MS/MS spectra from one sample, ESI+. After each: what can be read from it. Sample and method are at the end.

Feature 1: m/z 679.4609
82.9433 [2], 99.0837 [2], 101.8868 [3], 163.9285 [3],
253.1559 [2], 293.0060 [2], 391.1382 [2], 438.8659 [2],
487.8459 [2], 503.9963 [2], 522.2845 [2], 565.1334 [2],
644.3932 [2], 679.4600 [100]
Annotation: Tentative composition C33H68NaO12+. Another ion of the same compound would help confirm this. RT 317 s.

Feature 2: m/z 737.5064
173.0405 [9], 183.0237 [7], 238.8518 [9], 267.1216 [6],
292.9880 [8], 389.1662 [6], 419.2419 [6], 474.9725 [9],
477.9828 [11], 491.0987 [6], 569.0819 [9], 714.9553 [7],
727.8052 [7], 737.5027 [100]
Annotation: Tentative composition C36H74NaO13+. Another ion of the same compound would help confirm this. RT 331 s.

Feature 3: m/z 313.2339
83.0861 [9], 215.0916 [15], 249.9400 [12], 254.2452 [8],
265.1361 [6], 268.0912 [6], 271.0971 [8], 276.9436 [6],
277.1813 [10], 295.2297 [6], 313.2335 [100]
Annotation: Tentative composition C16H34NaO4+. Another ion of the same compound would help confirm this. RT 336 s.

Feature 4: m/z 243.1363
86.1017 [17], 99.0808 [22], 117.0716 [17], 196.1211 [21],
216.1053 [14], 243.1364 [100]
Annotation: Tentative composition C14H20NaO2+. This scan alone may not settle the call. RT 339 s.

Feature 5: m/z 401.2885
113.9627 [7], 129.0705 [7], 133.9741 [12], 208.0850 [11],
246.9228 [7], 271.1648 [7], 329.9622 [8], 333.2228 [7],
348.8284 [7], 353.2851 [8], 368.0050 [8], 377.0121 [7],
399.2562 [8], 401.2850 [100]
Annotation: Tentative composition C20H42NaO6+. Another ion of the same compound would help confirm this. RT 340 s.

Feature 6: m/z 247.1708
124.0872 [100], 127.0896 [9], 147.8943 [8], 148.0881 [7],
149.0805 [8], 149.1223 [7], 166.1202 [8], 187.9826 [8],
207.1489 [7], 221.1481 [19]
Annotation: Tentative composition C16H23O2+. This scan alone may not settle the call. RT 366 s.

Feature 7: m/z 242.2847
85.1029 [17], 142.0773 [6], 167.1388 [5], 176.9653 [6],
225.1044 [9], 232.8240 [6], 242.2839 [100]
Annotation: Tentative composition C16H36N+. RT 371 s.

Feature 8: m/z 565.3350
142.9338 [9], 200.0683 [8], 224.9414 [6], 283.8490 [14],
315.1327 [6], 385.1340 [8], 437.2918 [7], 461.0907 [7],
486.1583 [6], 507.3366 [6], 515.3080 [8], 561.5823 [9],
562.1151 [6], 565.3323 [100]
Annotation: The ion is C29H50NaO9+. Another ion of the same compound would help confirm this. RT 384 s.

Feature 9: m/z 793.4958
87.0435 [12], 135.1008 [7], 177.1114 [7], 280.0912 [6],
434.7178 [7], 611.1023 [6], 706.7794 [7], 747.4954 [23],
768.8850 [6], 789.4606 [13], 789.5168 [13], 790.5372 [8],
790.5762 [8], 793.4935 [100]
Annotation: Tentative composition C38H74NaO15+. Another ion of the same compound would help confirm this. RT 402 s.

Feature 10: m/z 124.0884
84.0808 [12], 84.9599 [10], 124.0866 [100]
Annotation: Tentative composition C6H10N3+. RT 410 s.

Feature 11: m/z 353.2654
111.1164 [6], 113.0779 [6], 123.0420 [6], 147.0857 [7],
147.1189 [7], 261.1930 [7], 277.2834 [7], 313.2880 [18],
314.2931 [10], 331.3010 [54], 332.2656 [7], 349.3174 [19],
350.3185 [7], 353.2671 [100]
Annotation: The ion is C19H38NaO4+. Another ion of the same compound would help confirm this. RT 429 s.

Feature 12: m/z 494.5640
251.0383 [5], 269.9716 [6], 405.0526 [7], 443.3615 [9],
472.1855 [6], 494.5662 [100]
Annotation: Tentative composition C34H72N+. This scan alone may not settle the call. RT 447 s.

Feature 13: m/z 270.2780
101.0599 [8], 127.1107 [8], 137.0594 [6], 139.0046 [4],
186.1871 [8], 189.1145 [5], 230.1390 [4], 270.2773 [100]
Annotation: The ion is C17H36NO+. This scan alone may not settle the call. RT 458 s.

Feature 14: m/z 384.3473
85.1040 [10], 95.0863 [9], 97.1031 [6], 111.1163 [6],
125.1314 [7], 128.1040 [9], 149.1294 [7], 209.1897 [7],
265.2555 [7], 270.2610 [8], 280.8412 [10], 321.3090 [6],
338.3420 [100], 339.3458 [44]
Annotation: Losses from the precursor: CH2O2 to 338.3420. Fragment formulas: 338.3420 C22H44NO+, 209.1897 C14H25O+, 125.1314 C9H17+, 95.0863 C7H11+. Likely formula C23H45NO3 ([M+H]+, ion C23H46NO3+). RT 460 s.

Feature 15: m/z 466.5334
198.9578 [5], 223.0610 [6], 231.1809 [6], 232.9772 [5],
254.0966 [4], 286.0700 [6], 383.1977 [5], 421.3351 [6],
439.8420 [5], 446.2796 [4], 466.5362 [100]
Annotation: Tentative composition C32H68N+. This scan alone may not settle the call. RT 470 s.

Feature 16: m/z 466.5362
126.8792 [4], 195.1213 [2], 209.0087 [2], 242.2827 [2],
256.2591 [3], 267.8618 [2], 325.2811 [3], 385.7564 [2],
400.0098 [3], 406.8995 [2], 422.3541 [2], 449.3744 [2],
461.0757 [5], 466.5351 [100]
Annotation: Tentative composition C32H68N+. This scan alone may not settle the call. RT 496 s.

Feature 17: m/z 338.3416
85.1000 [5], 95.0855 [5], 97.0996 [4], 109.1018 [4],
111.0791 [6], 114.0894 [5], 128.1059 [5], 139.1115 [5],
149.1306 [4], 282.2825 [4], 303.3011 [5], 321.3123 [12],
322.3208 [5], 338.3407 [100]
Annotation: The ion is C22H44NO+. This scan alone may not settle the call. RT 500 s.

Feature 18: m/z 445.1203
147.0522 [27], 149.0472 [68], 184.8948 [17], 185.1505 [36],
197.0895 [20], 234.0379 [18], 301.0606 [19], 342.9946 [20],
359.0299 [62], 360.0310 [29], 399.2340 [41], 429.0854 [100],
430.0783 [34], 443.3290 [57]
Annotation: Tentative composition C20H26KN2O5S+. This scan alone may not settle the call. RT 517 s.

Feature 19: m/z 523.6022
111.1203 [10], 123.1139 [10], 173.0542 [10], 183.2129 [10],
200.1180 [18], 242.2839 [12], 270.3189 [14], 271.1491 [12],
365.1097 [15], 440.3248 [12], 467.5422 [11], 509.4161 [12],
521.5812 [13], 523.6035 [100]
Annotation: Tentative composition C36H76N+. The selected precursor is its M+1 isotope peak. RT 523 s.

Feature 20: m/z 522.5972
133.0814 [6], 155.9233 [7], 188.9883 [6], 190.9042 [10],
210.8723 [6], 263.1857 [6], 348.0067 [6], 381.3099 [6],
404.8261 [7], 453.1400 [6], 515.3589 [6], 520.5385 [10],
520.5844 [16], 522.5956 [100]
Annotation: The ion is C36H76N+. RT 523 s.

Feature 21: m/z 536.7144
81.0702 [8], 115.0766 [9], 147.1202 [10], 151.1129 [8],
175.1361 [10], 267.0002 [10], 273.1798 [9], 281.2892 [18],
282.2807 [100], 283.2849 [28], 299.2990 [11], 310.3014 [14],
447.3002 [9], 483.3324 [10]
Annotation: Small ions: 81.0702 C6H9+. Formula: undetermined. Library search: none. RT 528 s.

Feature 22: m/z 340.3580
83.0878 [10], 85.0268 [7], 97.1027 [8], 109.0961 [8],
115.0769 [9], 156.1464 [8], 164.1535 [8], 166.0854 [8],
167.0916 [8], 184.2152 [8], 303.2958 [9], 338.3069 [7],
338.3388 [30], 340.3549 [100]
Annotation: Tentative composition C22H46NO+. This scan alone may not settle the call. RT 533 s.

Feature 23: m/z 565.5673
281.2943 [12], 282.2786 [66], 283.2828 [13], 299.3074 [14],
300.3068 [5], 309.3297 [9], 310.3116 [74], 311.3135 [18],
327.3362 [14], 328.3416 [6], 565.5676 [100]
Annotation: Likely N-[2-(hexadecanoylamino)ethyl]octadecanamide, CCCCCCCCCCCCCCCCCC(=O)NCCNC(=O)CCCCCCCCCCCCCCC or a close isomer (C36H72N2O2, [M+H]+). Class: Fatty Acyls. RT 537 s.
Possible structures for C36H72N2O2 [M+H]+ (probability): N-[2-(hexadecanoylamino)ethyl]octadecanamide, CCCCCCCCCCCCCCCCCC(=O)NCCNC(=O)CCCCCCCCCCCCCCC 73%; other 27%

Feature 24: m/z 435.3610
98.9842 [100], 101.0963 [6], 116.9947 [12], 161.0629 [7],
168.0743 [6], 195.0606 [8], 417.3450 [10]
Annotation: Tentatively Tris(2-ethylhexyl)phosphate, CCCCC(CC)COP(=O)(OCC(CC)CCCC)OCC(CC)CCCC (C24H51O4P, [M+H]+). Class: Organic phosphoric acids and derivatives. RT 540 s.
Possible structures for C24H51O4P [M+H]+ (probability): Tris(2-ethylhexyl)phosphate, CCCCC(CC)COP(=O)(OCC(CC)CCCC)OCC(CC)CCCC 61%; didodecyl hydrogen phosphate, CCCCCCCCCCCCOP(=O)(O)OCCCCCCCCCCCC 4%; trioctyl phosphate, CCCCCCCCOP(=O)(OCCCCCCCC)OCCCCCCCC 4%; other 31%

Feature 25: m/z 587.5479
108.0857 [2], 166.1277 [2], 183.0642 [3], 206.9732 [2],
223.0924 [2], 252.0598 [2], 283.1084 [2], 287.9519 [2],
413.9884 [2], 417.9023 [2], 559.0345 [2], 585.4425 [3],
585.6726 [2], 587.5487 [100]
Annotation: Tentative composition C36H72N2NaO2+. Another ion of the same compound would help confirm this. RT 541 s.

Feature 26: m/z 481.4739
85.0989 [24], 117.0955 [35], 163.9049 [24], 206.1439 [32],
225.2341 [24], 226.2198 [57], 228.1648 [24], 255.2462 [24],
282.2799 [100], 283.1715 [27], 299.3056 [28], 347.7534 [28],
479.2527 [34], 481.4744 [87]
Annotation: Tentative composition C30H61N2O2+. This scan alone may not settle the call. RT 545 s.

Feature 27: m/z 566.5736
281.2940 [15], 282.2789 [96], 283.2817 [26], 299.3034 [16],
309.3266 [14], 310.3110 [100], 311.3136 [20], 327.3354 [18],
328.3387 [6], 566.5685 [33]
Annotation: Likely N-[2-(hexadecanoylamino)ethyl]octadecanamide, CCCCCCCCCCCCCCCCCC(=O)NCCNC(=O)CCCCCCCCCCCCCCC or a close isomer (C36H72N2O2, [M+H]+). Class: Fatty Acyls. The selected precursor is its M+1 isotope peak. RT 545 s.

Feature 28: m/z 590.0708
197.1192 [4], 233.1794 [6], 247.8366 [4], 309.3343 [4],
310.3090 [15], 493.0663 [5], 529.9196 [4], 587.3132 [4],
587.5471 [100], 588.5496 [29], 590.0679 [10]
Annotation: Reads as inorganic or metal-containing ion. This scan alone may not settle the call. RT 548 s.

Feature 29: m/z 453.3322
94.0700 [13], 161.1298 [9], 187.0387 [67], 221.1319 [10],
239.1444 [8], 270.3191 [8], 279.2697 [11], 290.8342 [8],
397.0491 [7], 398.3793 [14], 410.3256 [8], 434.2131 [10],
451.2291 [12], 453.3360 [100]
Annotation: Tentative composition C23H50O6P+. This scan alone may not settle the call. RT 553 s.

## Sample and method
Mass spectrometer: maXis
Study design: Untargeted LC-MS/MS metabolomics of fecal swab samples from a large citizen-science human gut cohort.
Run type: blank
Project: AmericanGut3K dataset
